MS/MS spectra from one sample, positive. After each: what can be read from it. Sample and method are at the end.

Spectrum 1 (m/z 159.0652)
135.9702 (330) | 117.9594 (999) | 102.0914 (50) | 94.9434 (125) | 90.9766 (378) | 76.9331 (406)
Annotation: Reads as inorganic or metal-containing ion. It comes off at 472 s.

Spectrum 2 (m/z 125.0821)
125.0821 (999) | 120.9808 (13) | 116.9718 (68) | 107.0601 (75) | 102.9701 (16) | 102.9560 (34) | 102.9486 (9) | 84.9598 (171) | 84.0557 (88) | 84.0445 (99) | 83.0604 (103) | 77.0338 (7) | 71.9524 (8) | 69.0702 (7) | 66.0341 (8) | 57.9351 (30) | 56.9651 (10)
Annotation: Fragments with one fitting formula: 84.0557 C3H6N3+, 84.0445 C4H6NO+, 83.0604 C4H7N2+. No formula scored well. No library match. It comes off at 477 s.

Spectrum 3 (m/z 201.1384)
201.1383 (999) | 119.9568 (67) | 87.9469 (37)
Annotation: Ion formula probably C13H17N2+. This scan alone may not settle the call. It comes off at 468 s.

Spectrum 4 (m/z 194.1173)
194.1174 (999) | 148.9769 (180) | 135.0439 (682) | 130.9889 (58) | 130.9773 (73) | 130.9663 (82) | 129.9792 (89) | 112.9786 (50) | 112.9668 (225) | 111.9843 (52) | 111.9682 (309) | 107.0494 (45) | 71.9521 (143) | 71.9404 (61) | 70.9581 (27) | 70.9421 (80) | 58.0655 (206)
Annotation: Likely formula C11H16NO2 ([M]+, ion C11H16NO2+). It comes off at 466 s.

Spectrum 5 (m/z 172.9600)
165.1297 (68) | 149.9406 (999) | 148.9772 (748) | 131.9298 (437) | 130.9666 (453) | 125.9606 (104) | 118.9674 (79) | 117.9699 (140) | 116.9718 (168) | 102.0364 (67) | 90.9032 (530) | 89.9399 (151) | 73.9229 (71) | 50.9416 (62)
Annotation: Reads as inorganic or metal-containing ion. This scan alone may not settle the call. It comes off at 474 s.

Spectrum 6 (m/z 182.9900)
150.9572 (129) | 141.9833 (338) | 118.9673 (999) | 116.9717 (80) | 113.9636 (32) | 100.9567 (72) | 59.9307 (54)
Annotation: Reads as inorganic or metal-containing ion. It comes off at 467 s.

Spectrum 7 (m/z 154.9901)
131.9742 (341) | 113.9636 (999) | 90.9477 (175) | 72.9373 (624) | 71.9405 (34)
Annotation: Reads as inorganic or metal-containing ion. It comes off at 465 s.

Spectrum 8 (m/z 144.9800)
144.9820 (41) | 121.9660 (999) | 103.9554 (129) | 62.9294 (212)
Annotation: Reads as inorganic or metal-containing ion. This scan alone may not settle the call. It comes off at 465 s.

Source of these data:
Organism or sample type: Rattus
Mass spectrometer: Q Exactive
Preparation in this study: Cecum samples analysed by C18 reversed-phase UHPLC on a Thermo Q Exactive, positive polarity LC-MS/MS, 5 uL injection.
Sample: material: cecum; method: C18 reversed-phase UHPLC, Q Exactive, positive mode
Project: SEED - Rat Cecum
Tags: SEED, CMI, rat, cecum
